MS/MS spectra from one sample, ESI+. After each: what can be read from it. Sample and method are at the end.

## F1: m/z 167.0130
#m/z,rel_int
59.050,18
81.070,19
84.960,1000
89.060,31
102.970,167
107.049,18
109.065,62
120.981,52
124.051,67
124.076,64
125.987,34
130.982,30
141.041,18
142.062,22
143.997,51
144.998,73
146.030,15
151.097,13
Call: Likely inorganic or metal-containing ion. Confidence 0.80. It comes off at 26 s.

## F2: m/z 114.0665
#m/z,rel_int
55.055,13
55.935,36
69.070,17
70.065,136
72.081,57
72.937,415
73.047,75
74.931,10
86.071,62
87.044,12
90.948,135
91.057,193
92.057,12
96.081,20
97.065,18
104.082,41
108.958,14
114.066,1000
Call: Mass differences fit CO to 86.071. Composition C4H8N3O+; not identified further. This scan alone may not settle the call. It comes off at 27 s.

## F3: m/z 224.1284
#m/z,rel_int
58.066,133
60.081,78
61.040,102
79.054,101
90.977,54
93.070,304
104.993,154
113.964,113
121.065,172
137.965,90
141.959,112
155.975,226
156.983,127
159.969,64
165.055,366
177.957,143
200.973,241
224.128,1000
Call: Mass differences fit C3H9N to 165.055. Fragment formulas: 165.055 C9H9O3+, 121.065 C8H9O+, 93.070 C7H9+, 79.054 C6H7+, 60.081 C3H10N+, 58.066 C3H8N+. Composition C12H18NO3+; not identified further. It comes off at 27 s.

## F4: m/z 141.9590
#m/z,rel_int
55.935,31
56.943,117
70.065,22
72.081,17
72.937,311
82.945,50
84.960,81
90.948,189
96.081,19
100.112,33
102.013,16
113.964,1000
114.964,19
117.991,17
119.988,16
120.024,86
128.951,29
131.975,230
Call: Likely inorganic or metal-containing ion. Confidence 0.80. It comes off at 24 s.

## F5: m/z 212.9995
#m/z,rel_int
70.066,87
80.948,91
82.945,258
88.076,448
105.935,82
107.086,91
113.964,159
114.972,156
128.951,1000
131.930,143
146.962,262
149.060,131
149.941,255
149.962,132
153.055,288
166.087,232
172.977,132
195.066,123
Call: Likely inorganic or metal-containing ion. Confidence 0.80. It comes off at 24 s.

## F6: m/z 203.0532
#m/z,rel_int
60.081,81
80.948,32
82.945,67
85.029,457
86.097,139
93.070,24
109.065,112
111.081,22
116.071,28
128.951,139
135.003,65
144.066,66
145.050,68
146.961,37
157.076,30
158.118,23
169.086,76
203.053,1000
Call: By mass alone: 157.076 C10H9N2+, 85.029 C4H5O2+. It comes off at 25 s.

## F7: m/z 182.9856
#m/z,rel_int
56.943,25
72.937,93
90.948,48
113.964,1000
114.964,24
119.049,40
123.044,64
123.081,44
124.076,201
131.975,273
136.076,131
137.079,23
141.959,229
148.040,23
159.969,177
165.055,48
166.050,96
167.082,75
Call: Likely inorganic or metal-containing ion. Confidence 0.80. It comes off at 26 s.

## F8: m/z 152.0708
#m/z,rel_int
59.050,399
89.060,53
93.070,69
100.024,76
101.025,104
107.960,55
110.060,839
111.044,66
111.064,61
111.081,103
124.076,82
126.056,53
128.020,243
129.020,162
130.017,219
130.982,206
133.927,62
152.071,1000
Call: Mass differences fit C2H2O to 110.060. Main product ions: 124.076 C7H10NO+, 110.060 C6H8NO+, 93.070 C7H9+, 59.050 C3H7O+. [M+H]+ of C8H9NO2, probably Acetaminophen, CC(=O)Nc1ccc(O)cc1. Class: Phenols. Confidence 0.86. It comes off at 27 s.
Chance of each structure for C8H9NO2 [M+H]+: Acetaminophen, CC(=O)Nc1ccc(O)cc1, p=86%; something else, p=14%
